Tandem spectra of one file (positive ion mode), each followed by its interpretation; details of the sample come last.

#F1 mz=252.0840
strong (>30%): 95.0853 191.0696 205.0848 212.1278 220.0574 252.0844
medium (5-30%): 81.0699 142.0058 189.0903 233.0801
Losses from the precursor: CH4O to 220.0574. The ion is C10H15NNaO5+. Another ion of the same compound would help confirm this. RT 42 s.

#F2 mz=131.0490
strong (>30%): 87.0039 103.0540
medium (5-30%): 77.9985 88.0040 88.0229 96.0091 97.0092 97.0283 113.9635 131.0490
Losses from the precursor: CO to 103.0540. The ion is C9H7O+. This scan alone may not settle the call. Some main peaks are unassigned, so the spectrum may be mixed. RT 49 s.

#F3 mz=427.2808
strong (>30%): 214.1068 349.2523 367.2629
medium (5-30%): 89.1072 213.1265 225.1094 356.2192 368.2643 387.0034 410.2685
Low-mass fragments fit 89.1072 C4H13N2+. RT 108 s.

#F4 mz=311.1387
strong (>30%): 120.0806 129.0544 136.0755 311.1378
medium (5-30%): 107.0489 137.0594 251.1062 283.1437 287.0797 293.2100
Losses from the precursor: CO to 283.1437. Ion formula probably C18H19N2O3+. Confidence 0.59. RT 195 s.
Chance of each structure for C18H18N2O3 [M+H]+: cyclo(L-Tyr-Phe), O=C1NC(Cc2ccc(O)cc2)C(=O)NC1Cc1ccccc1 0.31 | other 0.69

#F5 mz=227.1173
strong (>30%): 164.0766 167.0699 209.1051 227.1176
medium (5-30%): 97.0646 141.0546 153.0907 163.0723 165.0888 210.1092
Ion formula probably C14H15N2O+. The call may need more than this one scan. RT 198 s.

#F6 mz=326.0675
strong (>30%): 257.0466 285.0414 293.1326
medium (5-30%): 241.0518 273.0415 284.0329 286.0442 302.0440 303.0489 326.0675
Probably not a sample metabolite as such: iron adduct ion, FeC13H20NO5+. Confidence 0.72. RT 198 s.

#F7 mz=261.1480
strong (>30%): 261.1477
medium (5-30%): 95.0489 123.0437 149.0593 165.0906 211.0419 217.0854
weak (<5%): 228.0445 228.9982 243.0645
Low-mass fragments fit 123.0437 C7H7O2+, 95.0489 C6H7O+. Tentative formulas, best first: C16H21O3+ 0.82. RT 224 s.

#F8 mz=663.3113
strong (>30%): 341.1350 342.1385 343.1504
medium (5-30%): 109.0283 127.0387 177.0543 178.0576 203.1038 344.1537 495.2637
Ion formula probably C36H48NaO10+. Another ion of the same compound would help confirm this. Confidence 0.70. RT 233 s.

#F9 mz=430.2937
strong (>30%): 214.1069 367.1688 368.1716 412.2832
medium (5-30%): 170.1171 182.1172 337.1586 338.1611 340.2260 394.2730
Losses from the precursor: H2O to 412.2832, 2 H2O to 394.2730. Tentatively CCC(C)c1c(O)c(C(=O)C2C3C(C)CC(C)CC3C=CC2C2(C)OC2C)c(O)n1C (C26H39NO4, [M+H]+). Some main peaks are unassigned, so the spectrum may be mixed. RT 240 s.

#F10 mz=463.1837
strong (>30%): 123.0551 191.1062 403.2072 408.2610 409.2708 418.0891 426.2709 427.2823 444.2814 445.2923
The ion is C24H28N2NaO6+. Another ion of the same compound would help confirm this. RT 242 s.

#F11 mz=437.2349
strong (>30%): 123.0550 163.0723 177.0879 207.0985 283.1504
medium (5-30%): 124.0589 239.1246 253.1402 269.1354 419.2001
Low-mass fragments fit 123.0550 C6H7N2O+. RT 253 s.

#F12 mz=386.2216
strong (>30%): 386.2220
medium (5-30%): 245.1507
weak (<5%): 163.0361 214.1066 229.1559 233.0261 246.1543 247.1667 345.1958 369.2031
Unassigned. RT 282 s.

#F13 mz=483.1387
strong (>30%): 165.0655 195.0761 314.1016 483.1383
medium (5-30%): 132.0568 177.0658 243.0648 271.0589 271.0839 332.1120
Tentative formulas, best first: C24H23N2O9+ 0.75. RT 320 s.

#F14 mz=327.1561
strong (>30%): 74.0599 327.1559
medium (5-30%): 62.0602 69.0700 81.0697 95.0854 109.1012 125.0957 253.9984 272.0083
Ion formula probably C18H24NaO4+. This scan alone may not settle the call. RT 361 s.

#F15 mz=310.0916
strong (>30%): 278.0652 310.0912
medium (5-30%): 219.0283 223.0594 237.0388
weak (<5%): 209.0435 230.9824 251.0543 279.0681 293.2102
Losses from the precursor: CH4O to 278.0652, C3H9NO2 to 219.0283. Tentative formulas, best first: C14H16NO7+ 0.55. RT 436 s.

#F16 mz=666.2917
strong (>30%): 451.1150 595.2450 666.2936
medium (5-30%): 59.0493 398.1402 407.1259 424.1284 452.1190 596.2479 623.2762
Low-mass fragments fit 59.0493 C3H7O+. RT 519 s.

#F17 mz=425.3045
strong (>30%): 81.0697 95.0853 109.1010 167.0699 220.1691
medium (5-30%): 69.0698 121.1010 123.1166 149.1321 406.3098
Low-mass fragments fit 149.1321 C11H17+, 109.1010 C8H13+, 95.0853 C7H11+, 81.0697 C6H9+, 69.0698 C5H9+. RT 551 s.

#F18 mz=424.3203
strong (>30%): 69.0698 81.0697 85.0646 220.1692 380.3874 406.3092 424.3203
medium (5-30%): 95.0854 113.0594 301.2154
Losses from the precursor: H2O to 406.3092. Ion C28H42NO2+, likely [M+H]+ of C28H41NO2; structure open. Confidence 0.76. RT 590 s.
Chance of each structure for C28H41NO2 [M+H]+: CC1=CC2C3C(C=CC4C(C)CC(C)CC43C)C(=O)C23C(=O)NC(CC(C)C)C3C1C (in silico) 0.16 | other 0.84

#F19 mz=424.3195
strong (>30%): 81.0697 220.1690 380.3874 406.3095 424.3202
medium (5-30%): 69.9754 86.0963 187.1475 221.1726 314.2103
Losses from the precursor: H2O to 406.3095. Ion C28H42NO2+, likely [M+H]+ of C28H41NO2; structure open. Confidence 0.82. RT 625 s.
Chance of each structure for C28H41NO2 [M+H]+: CC1=CC2C3C(C=CC4C(C)CC(C)CC43C)C(=O)C23C(=O)NC(CC(C)C)C3C1C (in silico) 0.16 | other 0.84

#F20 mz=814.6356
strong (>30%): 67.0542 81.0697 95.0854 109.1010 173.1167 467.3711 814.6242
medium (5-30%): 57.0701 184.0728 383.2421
Ion C46H88NO10+, likely [M+NH4]+ of C46H84O10; structure open. Confidence 0.80. RT 716 s.

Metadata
MS platform: Q Exactive
Method: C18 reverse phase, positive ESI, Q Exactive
Run type: blank
Study: Chemical and Genetic Fungal Diversity
